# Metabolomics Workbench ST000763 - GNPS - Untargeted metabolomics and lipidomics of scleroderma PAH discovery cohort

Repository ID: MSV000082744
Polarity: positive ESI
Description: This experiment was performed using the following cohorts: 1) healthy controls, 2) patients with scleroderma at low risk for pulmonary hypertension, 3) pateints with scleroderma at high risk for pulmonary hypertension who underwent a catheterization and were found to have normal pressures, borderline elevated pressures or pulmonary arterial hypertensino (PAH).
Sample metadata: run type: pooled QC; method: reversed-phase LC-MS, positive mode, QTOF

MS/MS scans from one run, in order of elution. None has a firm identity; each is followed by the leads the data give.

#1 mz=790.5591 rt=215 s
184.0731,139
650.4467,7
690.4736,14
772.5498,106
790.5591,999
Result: Best ion formula, uncertain: C42H81NO10P+. Likely class: Glycerophospholipids. Estimated probability 0.90.
Peak formulas, by exact mass: 184.0731 C5H15NO4P+; 690.4736 C36H69NO9P+; 772.5498 C42H79NO9P+ loss of H2O; 790.5591 C42H81NO10P+ (precursor)

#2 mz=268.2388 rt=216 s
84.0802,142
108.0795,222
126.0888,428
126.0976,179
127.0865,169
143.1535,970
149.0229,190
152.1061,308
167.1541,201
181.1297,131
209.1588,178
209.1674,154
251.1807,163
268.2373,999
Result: By mass alone: 167.1541 C10H19N2+, 84.0802 C5H10N+. No confident formula. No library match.

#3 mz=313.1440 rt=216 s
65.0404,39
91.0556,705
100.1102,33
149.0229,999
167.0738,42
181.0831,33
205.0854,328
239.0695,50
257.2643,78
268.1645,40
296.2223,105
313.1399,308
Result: [M+H]+ of C19H20O4; probably Benzyl butyl phthalate, CCCCOC(=O)c1ccccc1C(=O)OCc1ccccc1 or a near isomer. This scan alone may not settle the call. Estimated probability 0.79.
Chance of each structure for C19H20O4 [M+H]+: 0.79 Benzyl butyl phthalate, CCCCOC(=O)c1ccccc1C(=O)OCc1ccccc1; 0.21 not listed
Peak formulas, by exact mass: 149.0229 C8H5O3+; 205.0854 C12H13O3+; 239.0695 C15H11O3+ loss of C4H10O

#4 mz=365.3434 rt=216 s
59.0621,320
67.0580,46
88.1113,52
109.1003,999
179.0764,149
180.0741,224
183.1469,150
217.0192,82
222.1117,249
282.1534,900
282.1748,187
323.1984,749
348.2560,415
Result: Best ion formula, uncertain: C24H45O2+. This scan alone may not settle the call.

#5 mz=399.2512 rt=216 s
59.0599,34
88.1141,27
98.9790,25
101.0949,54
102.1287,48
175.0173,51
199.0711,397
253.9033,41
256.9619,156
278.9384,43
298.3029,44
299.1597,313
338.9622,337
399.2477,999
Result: By mass alone: 102.1287 C6H16N+, 59.0599 C2H7N2+. No confident formula. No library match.

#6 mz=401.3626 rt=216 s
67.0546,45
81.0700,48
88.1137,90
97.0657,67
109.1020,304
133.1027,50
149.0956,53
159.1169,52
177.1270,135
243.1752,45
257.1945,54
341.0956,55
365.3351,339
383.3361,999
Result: Composition C24H49O4+; not identified further. This scan alone may not settle the call.

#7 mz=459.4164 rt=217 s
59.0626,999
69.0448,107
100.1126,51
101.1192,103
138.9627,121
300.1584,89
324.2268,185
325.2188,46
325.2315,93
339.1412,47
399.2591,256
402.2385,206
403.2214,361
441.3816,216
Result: By mass alone: 100.1126 C6H14N+, 69.0448 C3H5N2+. No confident formula. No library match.

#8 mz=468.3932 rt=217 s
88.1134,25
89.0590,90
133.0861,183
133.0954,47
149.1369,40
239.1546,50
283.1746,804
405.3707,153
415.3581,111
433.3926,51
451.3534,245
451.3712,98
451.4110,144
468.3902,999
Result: By mass alone: 133.0861 C6H13O3+, 89.0590 C4H9O2+. Commonly read as 133.0861 (polyethylene glycol unit), though other structures fit. No confident formula. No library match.

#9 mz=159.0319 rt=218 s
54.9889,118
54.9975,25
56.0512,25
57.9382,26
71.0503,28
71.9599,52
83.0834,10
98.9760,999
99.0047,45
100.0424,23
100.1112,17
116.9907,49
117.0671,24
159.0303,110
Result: Likely inorganic or metal-containing ion. Estimated probability 0.80.

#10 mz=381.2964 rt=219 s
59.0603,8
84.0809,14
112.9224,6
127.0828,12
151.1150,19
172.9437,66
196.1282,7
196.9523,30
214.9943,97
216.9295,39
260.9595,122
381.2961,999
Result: By mass alone: 84.0809 C5H10N+, 59.0603 C2H7N2+. No confident formula. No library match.

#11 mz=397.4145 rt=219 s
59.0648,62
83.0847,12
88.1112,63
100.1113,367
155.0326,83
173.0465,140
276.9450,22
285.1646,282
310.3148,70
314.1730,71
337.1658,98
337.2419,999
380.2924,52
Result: Composition C25H53N2O+; not identified further. This scan alone may not settle the call.

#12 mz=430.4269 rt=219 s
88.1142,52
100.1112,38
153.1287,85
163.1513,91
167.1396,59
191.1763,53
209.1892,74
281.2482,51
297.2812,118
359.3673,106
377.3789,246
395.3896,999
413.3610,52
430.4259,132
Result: Best ion formula, uncertain: C26H56NO3+. This scan alone may not settle the call. Estimated probability 0.69.
Chance of each structure for C26H52O3 [M+NH4]+: 0.04 18-hydroxyhexacosanoic acid, CCCCCCCCC(O)CCCCCCCCCCCCCCCCC(=O)O; 0.03 17-hydroxyhexacosanoic acid, CCCCCCCCCC(O)CCCCCCCCCCCCCCCC(=O)O; 0.03 16-hydroxyhexacosanoic acid, CCCCCCCCCCC(O)CCCCCCCCCCCCCCC(=O)O; 0.03 20-hydroxyhexacosanoic acid, CCCCCCC(O)CCCCCCCCCCCCCCCCCCC(=O)O; 0.03 9-hydroxyhexacosanoic acid, CCCCCCCCCCCCCCCCCC(O)CCCCCCCC(=O)O; 0.84 not listed
Peak formulas, by exact mass: 209.1892 C14H25O+; 359.3673 C26H47+ loss of H9NO3; 377.3789 C26H49O+ loss of 2 H2O + NH3; 395.3896 C26H51O2+ loss of H2O + NH3; 430.4259 C26H56NO3+ (precursor)

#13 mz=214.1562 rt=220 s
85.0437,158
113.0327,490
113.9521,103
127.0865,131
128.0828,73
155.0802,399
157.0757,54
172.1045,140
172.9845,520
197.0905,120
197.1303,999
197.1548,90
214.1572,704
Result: Precursor loses NH3 to 197.1303. No confident formula. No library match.

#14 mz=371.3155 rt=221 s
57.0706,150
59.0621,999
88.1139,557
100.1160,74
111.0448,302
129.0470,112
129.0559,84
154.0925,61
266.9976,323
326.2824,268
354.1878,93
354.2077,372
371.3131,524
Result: Composition C22H43O4+; not identified further. This scan alone may not settle the call.

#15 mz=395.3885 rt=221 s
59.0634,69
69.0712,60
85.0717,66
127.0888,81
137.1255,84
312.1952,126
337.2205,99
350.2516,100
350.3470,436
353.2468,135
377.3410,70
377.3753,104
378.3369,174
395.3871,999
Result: Composition C26H51O2+; not identified further. This scan alone may not settle the call.

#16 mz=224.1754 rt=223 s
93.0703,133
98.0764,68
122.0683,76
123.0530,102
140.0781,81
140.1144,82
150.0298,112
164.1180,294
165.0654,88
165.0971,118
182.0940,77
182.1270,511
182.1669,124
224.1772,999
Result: By mass alone: 164.1180 C9H14N3+, 93.0703 C7H9+. No confident formula. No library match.

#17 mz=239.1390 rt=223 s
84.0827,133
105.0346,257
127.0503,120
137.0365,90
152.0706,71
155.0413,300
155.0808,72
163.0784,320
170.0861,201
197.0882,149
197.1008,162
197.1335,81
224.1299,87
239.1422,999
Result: Best ion formula, uncertain: C12H19N2O3+. This ion alone may not settle the call.

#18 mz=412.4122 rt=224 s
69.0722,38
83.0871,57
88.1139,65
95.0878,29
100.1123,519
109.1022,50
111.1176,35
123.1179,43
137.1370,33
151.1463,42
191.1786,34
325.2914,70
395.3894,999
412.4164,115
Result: Best ion formula, uncertain: C26H54NO2+. This scan alone may not settle the call. Estimated probability 0.83.
Peak formulas, by exact mass: 109.1022 C8H13+; 123.1179 C9H15+; 395.3894 C26H51O2+ loss of NH3; 412.4164 C26H54NO2+ (precursor)

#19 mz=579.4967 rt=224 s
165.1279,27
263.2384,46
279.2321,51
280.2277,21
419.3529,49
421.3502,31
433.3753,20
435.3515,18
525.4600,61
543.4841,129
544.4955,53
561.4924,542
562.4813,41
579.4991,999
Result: Best ion formula, uncertain: C36H67O5+. This scan alone may not settle the call.

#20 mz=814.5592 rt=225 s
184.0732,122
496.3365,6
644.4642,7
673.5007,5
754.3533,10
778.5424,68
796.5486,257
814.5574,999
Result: Best ion formula, uncertain: C44H81NO10P+. Likely class: Glycerophospholipids. Estimated probability 0.83.
Peak formulas, by exact mass: 184.0732 C5H15NO4P+; 778.5424 C44H77NO8P+ loss of 2 H2O; 796.5486 C44H79NO9P+ loss of H2O; 814.5574 C44H81NO10P+ (precursor)

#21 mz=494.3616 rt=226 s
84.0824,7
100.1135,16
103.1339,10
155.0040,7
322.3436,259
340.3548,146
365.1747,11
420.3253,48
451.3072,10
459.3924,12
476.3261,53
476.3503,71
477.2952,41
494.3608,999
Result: Composition C25H53NO6P+; not identified further. This scan alone may not settle the call.

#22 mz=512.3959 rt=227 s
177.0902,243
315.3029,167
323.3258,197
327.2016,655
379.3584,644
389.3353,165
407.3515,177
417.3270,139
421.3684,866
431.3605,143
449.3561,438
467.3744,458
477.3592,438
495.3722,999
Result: Likely formula C29H50O6 ([M+NH4]+, ion C29H54NO6+). Estimated probability 0.84.
Peak formulas, by exact mass: 379.3584 C25H47O2+; 407.3515 C26H47O3+; 421.3684 C27H49O3+ loss of C2H5NO3; 467.3744 C28H51O5+ loss of CH3NO; 477.3592 C29H49O5+ loss of H2O + NH3

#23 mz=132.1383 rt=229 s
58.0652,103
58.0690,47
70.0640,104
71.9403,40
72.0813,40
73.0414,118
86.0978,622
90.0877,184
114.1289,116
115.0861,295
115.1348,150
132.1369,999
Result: Precursor loses H2O to 114.1289, C2H6O to 86.0978. By mass alone: 72.0813 C4H10N+, 58.0652 C3H8N+. No confident formula. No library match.

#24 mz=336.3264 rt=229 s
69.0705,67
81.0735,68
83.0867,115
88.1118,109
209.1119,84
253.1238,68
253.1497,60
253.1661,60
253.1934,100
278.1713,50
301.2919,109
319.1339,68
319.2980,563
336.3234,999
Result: By mass alone: 88.1118 C5H14N+, 69.0705 C5H9+. No confident formula. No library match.

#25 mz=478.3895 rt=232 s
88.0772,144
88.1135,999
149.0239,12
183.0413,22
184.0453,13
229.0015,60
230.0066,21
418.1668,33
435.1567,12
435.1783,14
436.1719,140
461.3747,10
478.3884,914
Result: Best ion formula, uncertain: C29H52NO4+. This scan alone may not settle the call.

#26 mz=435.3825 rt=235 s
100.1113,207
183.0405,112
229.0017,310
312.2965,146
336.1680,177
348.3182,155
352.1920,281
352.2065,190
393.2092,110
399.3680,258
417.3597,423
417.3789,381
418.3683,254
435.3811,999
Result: Best ion formula, uncertain: C28H51O3+. This ion alone may not settle the call.

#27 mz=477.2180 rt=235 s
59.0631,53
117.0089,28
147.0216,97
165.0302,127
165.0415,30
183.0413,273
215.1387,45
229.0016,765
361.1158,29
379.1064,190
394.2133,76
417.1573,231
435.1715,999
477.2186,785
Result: Best ion formula, uncertain: C22H39O7P2+. Estimated probability 0.74.
Peak formulas, by exact mass: 147.0216 C5H8O3P+; 229.0016 C5H11O6P2+; 379.1064 C15H25O7P2+ loss of C7H14; 417.1573 C19H31O6P2+ loss of C3H8O; 435.1715 C19H33O7P2+ loss of C3H6; 477.2186 C22H39O7P2+ (precursor)

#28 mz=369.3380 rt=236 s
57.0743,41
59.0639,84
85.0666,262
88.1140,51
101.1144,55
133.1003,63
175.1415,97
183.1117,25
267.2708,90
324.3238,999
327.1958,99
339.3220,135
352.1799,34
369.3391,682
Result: Best ion formula, uncertain: C23H45O3+. This scan alone may not settle the call.

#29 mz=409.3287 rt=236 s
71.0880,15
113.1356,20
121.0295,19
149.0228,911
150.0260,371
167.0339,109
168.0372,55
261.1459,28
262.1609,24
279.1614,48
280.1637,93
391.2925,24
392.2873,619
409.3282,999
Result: Composition C23H46NaO4+; not identified further. This ion alone may not settle the call.
